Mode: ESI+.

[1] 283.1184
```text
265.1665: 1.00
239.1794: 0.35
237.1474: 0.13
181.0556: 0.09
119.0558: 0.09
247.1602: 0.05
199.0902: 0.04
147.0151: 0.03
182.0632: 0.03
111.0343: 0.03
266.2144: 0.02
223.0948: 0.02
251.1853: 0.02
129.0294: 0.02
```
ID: Tentative composition C14H19O6+. A better scan would help confirm this. Much of the strong signal is not assigned to this ion. It comes off at 6.3 min.

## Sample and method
Sample origin: Homo sapiens
Acquired on: LTQ Orbitrap Velos
This injection: treatment: icMERS-CoV infection; method: lipidomics LC-MS/MS, HSST3 column, positive mode; time: 12 h; material: primary lung fibroblasts
Title: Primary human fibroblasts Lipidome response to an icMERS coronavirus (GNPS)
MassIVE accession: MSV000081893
